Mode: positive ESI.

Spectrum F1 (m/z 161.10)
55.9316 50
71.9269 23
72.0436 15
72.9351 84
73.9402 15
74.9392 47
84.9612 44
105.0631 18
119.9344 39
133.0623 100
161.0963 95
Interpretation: Likely inorganic or metal-containing ion. This scan alone may not settle the call. Estimated probability 0.78. RT 537 s.

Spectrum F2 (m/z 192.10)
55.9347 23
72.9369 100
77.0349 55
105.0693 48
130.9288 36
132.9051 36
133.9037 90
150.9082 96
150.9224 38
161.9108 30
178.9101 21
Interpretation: Likely inorganic or metal-containing ion. This scan alone may not settle the call. Estimated probability 0.78. RT 537 s.

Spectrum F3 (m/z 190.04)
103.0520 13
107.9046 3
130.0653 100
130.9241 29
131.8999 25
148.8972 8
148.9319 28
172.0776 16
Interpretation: Likely inorganic or metal-containing ion. This scan alone may not settle the call. Estimated probability 0.78. RT 537 s.

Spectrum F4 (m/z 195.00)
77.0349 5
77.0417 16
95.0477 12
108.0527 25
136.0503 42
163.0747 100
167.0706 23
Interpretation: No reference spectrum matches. Formula: undetermined. RT 538 s.

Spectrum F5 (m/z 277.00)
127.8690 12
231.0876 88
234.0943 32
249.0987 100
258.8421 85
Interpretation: Likely inorganic or metal-containing ion. This scan alone may not settle the call. Estimated probability 0.78. RT 535 s.

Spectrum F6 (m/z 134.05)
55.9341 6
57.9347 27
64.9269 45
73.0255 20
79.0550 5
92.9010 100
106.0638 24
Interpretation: Likely inorganic or metal-containing ion. This scan alone may not settle the call. Estimated probability 0.78. RT 539 s.

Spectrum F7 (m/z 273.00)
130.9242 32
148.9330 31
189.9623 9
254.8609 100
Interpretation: Likely inorganic or metal-containing ion. This scan alone may not settle the call. Estimated probability 0.78. RT 539 s.

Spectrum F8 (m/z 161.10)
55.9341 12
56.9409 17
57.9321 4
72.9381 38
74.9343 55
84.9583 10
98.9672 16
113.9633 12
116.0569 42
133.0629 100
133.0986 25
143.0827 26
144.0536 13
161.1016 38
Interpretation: Likely inorganic or metal-containing ion. This scan alone may not settle the call. Estimated probability 0.78. RT 535 s.

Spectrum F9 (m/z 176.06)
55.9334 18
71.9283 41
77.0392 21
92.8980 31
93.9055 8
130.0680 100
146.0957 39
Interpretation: Likely inorganic or metal-containing ion. This scan alone may not settle the call. Estimated probability 0.78. RT 539 s.

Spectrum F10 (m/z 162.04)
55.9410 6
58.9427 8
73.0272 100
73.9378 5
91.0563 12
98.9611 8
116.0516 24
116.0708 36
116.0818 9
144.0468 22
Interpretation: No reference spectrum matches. Formula: undetermined. RT 536 s.

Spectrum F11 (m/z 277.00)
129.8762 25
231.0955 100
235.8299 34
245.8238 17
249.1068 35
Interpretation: Likely inorganic or metal-containing ion. This scan alone may not settle the call. Estimated probability 0.78. RT 538 s.

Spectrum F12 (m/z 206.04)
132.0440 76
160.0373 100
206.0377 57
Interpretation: Likely inorganic or metal-containing ion. This scan alone may not settle the call. Estimated probability 0.78. RT 539 s.

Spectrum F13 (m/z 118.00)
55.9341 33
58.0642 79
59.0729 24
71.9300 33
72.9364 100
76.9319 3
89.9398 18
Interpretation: Likely inorganic or metal-containing ion. Estimated probability 0.80. RT 538 s.

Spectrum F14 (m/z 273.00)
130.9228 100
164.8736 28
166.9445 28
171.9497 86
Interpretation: Likely inorganic or metal-containing ion. This scan alone may not settle the call. Estimated probability 0.78. RT 536 s.

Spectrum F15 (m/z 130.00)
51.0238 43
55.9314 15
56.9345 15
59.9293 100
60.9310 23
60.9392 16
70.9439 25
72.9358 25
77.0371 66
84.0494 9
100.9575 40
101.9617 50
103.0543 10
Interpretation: Likely inorganic or metal-containing ion. This scan alone may not settle the call. Estimated probability 0.78. RT 535 s.

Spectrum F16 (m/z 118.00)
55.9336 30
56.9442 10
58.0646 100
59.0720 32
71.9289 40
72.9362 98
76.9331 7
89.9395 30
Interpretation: Likely inorganic or metal-containing ion. Estimated probability 0.80. RT 535 s.

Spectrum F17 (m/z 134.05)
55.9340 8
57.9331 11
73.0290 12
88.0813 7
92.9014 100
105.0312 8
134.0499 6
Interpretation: Likely inorganic or metal-containing ion. This scan alone may not settle the call. Estimated probability 0.78. RT 537 s.

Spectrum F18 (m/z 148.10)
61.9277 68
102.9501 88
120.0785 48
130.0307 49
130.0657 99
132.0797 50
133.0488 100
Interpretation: Likely inorganic or metal-containing ion. This scan alone may not settle the call. Estimated probability 0.78. RT 537 s.

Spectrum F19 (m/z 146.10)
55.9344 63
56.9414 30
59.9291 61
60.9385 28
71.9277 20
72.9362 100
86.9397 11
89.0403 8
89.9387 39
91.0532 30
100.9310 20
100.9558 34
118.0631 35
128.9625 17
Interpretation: Likely inorganic or metal-containing ion. Estimated probability 0.80. The spectrum may be mixed. RT 537 s.

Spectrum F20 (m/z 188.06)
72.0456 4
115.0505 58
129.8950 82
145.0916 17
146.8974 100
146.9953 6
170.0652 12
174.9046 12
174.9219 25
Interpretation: Likely inorganic or metal-containing ion. This scan alone may not settle the call. Estimated probability 0.78. RT 537 s.

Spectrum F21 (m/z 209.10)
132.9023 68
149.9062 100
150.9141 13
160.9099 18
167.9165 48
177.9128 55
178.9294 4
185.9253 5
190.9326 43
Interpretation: Likely inorganic or metal-containing ion. Estimated probability 0.80. RT 536 s.

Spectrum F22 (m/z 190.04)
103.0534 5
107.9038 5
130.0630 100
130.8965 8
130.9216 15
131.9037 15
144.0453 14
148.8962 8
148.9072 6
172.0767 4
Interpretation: Likely inorganic or metal-containing ion. This scan alone may not settle the call. Estimated probability 0.78. RT 539 s.

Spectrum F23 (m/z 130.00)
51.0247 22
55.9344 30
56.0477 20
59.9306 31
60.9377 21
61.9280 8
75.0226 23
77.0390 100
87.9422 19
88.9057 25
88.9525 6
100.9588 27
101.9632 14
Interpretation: Likely inorganic or metal-containing ion. Estimated probability 0.80. RT 538 s.

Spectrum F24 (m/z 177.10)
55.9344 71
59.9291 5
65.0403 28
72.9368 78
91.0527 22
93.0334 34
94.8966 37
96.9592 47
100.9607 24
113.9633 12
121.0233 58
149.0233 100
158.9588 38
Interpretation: Likely inorganic or metal-containing ion. This scan alone may not settle the call. Estimated probability 0.78. RT 535 s.

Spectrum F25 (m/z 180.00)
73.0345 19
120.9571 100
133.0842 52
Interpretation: Likely inorganic or metal-containing ion. This scan alone may not settle the call. Estimated probability 0.78. RT 538 s.

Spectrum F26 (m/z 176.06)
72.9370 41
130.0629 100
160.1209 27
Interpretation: Likely inorganic or metal-containing ion. This scan alone may not settle the call. Estimated probability 0.78. RT 536 s.

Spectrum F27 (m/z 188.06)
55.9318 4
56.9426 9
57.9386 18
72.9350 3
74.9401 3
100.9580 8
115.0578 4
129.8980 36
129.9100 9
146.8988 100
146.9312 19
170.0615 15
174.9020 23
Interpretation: Likely inorganic or metal-containing ion. Estimated probability 0.80. RT 539 s.

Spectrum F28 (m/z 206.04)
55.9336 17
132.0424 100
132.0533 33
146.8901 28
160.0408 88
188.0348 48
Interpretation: Likely inorganic or metal-containing ion. This scan alone may not settle the call. Estimated probability 0.78. RT 537 s.

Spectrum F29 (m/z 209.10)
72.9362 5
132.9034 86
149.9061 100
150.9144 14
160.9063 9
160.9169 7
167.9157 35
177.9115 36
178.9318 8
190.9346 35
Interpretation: Likely inorganic or metal-containing ion. Estimated probability 0.80. RT 538 s.

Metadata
MS platform: ABI Sciex 5600 TripleTOF
Sample metadata: run type: standard; material: Blood (serum); chromatography: Reversed phase; ACQUITY UPLC BEH C18 (100 x 2.1mm,1.7um)
Study: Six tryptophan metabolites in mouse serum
